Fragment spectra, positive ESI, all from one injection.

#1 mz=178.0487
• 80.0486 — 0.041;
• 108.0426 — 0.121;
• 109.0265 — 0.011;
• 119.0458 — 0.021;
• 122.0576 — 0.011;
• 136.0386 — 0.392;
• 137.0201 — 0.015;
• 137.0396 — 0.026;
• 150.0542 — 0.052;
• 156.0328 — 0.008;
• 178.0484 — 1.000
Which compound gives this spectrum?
Ion formula C9H8NO3+; adduct and structure open. A better scan would help confirm this. Confidence 0.93. RT 2.0 min.
Peak formulas, by exact mass: 80.0486: C5H6N+ loss of C4H2O3; 136.0386: C7H6NO2+ loss of C2H2O; 150.0542: C8H8NO2+ loss of CO; 178.0484: C9H8NO3+ precursor
Structure candidates for C9H9NO4 [M+H-H2O]+, most likely first: N-Acetyl Mesalazine, CC(=O)Nc1ccc(O)c(C(=O)O)c1, p=0.23; something else, p=0.77

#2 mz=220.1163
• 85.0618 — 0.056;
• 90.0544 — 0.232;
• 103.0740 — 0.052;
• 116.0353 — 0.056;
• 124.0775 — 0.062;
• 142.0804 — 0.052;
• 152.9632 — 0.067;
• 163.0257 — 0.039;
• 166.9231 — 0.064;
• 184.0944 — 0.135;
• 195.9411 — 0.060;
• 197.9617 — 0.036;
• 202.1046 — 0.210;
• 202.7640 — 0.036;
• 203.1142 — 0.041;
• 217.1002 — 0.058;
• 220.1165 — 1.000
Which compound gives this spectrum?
Ion formula C9H18NO5+; adduct and structure open. A better scan would help confirm this. RT 0.8 min.

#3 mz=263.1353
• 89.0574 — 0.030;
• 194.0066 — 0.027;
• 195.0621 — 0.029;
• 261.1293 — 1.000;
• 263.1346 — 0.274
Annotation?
Tentative composition C12H20N2NaO3+. This ion alone may not settle the call. RT 1.8 min.

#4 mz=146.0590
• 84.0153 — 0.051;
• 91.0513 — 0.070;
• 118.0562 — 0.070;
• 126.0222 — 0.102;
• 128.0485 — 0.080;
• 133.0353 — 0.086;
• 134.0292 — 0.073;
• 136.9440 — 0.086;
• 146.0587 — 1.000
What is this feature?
Ion formula C9H8NO+; adduct and structure open. A better scan would help confirm this. RT 0.9 min.

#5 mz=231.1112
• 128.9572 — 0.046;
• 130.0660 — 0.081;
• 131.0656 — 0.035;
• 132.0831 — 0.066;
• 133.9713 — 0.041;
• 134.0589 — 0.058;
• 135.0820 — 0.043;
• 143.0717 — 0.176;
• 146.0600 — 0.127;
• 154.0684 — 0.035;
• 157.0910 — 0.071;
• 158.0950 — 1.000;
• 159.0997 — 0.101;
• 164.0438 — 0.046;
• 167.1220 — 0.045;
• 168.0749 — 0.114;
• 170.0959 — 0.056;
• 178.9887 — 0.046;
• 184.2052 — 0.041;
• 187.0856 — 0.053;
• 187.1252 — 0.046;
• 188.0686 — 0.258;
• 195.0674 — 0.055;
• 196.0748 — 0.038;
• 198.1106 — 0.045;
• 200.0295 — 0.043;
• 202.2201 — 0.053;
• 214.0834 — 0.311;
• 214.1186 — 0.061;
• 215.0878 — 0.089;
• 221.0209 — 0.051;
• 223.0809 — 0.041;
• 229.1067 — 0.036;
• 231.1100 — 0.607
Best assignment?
[M+H]+ of C13H14N2O2, probably Tetrahydroharman-3-carboxylic acid, CC1NC(C(=O)O)Cc2c1[nH]c1ccccc21. A better scan would help confirm this. Confidence 0.76. RT 2.2 min.
Peak formulas, by exact mass: 134.0589: C8H8NO+ loss of C5H7NO; 143.0717: C10H9N+•; 146.0600: C9H8NO+ loss of C4H7NO; 158.0950: C11H12N+ loss of C2H3NO2; 170.0959: C12H12N+ loss of CH3NO2; 187.0856: C11H11N2O+ loss of C2H4O; 188.0686: C11H10NO2+ loss of C2H5N; 231.1100: C13H15N2O2+ precursor
Structure candidates for C13H14N2O2 [M+H]+, most likely first: Tetrahydroharman-3-carboxylic acid, CC1NC(C(=O)O)Cc2c1[nH]c1ccccc21, p=0.76; something else, p=0.24

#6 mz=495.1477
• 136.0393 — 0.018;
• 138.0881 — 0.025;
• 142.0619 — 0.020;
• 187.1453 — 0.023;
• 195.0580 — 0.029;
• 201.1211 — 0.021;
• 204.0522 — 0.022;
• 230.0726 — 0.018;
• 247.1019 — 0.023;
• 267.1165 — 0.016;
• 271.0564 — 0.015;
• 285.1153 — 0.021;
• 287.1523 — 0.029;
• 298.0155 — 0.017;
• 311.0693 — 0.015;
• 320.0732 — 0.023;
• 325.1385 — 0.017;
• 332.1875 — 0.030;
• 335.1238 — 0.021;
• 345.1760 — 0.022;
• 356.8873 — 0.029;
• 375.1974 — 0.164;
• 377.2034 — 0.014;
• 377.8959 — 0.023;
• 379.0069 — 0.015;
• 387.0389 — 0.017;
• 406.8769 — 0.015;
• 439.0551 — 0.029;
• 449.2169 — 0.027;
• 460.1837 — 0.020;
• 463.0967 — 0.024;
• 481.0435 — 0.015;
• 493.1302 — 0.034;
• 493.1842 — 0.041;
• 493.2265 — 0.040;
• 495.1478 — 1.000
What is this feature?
Tentative composition C19H28KN4O9+. This ion alone may not settle the call. RT 2.2 min.

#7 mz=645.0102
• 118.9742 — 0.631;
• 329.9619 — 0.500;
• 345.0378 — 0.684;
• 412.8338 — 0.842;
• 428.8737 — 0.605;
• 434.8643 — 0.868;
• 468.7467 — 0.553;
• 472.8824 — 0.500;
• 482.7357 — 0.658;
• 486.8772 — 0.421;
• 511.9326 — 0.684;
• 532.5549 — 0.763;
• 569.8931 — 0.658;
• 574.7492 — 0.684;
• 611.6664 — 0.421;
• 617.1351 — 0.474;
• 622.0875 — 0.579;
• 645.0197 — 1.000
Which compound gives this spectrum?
Likely inorganic or metal-containing ion. Confidence 0.65. RT 1.1 min.

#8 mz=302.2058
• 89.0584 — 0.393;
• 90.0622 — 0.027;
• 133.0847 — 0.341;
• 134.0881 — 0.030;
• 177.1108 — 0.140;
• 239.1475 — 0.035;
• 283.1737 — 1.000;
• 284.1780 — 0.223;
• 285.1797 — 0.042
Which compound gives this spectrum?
Probably not a sample metabolite as such: magnesium adduct ion, MgC16H31O2Na+. Confidence 0.53. RT 2.1 min.

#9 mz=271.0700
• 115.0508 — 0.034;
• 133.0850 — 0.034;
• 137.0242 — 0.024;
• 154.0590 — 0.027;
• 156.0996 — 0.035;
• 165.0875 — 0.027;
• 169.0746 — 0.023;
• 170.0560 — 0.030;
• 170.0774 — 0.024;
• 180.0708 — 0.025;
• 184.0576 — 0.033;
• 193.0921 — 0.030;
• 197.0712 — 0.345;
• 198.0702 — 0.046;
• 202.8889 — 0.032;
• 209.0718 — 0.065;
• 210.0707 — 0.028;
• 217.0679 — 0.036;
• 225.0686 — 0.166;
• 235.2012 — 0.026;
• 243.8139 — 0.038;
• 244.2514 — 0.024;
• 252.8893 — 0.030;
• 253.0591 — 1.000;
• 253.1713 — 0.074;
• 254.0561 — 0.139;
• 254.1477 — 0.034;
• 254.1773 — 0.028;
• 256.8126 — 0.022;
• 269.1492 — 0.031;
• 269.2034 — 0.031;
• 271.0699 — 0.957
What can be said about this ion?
Tentative composition C14H11N2O4+. A better scan would help confirm this. Confidence 0.81. RT 2.3 min.
Peak formulas, by exact mass: 253.0591: C14H9N2O3+ loss of H2O; 271.0699: C14H11N2O4+ precursor

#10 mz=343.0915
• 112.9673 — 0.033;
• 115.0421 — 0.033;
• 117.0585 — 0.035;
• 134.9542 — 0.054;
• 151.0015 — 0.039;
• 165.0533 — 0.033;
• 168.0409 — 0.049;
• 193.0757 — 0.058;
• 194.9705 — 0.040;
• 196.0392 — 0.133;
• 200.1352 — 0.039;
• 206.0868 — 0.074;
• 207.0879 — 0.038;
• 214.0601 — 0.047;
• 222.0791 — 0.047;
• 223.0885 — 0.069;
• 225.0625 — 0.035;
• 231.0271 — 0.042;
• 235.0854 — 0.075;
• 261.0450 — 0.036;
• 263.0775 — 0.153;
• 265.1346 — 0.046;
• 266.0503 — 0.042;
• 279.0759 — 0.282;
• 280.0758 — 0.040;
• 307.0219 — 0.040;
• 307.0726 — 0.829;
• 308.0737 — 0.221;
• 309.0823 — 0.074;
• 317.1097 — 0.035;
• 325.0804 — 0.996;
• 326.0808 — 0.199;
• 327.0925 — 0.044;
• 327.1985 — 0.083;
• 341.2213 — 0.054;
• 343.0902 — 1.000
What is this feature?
Precursor loses H2O to 325.0804, CH2O2 + H2O to 279.0759. RT 2.2 min.

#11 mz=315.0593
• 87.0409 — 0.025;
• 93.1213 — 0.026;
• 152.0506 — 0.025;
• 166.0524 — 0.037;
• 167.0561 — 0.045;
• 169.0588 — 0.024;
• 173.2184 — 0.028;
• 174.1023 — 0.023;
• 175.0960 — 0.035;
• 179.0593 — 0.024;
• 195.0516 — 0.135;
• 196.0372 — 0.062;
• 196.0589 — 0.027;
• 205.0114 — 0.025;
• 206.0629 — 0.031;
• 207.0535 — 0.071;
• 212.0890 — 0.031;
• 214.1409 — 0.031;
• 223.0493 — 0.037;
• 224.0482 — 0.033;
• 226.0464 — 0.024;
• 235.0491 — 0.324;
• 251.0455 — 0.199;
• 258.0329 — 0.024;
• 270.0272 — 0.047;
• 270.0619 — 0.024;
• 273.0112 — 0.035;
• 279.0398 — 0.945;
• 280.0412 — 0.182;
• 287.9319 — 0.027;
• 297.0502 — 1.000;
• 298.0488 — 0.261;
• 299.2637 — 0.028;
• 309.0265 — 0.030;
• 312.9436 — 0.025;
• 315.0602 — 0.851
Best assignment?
Tentative composition C15H11N2O6+. A better scan would help confirm this. RT 1.9 min.

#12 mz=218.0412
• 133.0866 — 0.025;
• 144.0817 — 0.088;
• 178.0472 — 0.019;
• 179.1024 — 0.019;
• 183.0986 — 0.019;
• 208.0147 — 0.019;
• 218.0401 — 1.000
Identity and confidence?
Ion formula C9H9NNaO4+; adduct and structure open. This ion alone may not settle the call. RT 2.0 min.

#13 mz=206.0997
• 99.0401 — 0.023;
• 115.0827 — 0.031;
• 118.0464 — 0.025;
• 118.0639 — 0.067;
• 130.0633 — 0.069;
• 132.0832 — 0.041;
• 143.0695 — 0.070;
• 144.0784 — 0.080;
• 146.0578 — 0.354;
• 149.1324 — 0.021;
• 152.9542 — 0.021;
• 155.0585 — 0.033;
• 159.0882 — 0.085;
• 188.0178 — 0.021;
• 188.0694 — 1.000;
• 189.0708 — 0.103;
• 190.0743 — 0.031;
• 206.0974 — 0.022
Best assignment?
By mass alone: 143.0695 C7H11O3+, 118.0639 C8H8N+. RT 1.4 min.

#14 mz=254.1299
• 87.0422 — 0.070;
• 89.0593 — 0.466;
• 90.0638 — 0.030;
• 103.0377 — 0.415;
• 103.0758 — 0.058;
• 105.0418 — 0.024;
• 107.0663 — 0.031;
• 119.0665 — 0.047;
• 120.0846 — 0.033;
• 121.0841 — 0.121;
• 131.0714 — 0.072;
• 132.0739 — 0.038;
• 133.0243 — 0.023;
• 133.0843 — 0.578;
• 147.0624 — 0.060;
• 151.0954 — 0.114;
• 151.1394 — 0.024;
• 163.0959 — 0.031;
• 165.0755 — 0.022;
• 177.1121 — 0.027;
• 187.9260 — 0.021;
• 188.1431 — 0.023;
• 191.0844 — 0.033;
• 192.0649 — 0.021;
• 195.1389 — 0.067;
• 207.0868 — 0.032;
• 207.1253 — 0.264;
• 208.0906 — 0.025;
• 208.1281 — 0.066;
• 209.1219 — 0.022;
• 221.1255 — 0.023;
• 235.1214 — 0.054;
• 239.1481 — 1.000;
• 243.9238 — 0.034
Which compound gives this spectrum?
Not annotated. RT 1.8 min.

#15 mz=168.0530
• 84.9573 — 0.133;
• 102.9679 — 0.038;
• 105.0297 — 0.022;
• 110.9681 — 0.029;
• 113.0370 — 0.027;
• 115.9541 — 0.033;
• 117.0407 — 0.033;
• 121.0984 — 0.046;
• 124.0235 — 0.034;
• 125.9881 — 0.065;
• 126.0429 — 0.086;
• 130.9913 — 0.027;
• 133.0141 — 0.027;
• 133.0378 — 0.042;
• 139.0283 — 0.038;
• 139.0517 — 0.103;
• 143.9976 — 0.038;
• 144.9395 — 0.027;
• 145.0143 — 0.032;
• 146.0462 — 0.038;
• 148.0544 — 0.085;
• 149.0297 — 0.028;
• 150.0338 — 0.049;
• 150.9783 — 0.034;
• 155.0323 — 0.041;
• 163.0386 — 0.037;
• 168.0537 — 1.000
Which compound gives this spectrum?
Precursor loses C2H2O to 126.0429. By mass alone: 113.0370 C9H5+. RT 2.1 min.

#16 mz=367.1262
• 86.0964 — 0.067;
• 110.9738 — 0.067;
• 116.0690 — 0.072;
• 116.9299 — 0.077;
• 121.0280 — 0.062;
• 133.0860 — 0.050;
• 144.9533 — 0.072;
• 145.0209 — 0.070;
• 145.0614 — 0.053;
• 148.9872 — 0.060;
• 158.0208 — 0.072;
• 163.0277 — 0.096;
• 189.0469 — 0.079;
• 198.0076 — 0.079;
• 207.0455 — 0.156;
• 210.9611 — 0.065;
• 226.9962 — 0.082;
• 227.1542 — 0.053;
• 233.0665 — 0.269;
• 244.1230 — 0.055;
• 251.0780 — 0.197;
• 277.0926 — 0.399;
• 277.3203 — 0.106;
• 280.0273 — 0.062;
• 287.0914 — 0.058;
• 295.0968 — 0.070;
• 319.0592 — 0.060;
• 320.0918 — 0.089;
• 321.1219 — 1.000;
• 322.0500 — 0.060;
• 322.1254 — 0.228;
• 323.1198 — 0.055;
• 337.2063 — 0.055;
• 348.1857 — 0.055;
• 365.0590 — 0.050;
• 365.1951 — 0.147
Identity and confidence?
Tentative composition C20H19N2O5+. A better scan would help confirm this. Confidence 0.89. RT 2.1 min.
Peak formulas, by exact mass: 116.0690: C5H10NO2+; 121.0280: C7H5O2+; 233.0665: C12H11NO4+•; 251.0780: C12H13NO5+•; 277.0926: C14H15NO5+•; 321.1219: C19H17N2O3+ loss of CH2O2

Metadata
Organism or sample type: Homo sapiens
Instrument: maXis
Study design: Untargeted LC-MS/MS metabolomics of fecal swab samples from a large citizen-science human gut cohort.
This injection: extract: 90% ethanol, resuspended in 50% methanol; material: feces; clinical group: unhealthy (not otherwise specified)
Dataset: AmericanGut3K dataset
Tags: Fecal
Accession: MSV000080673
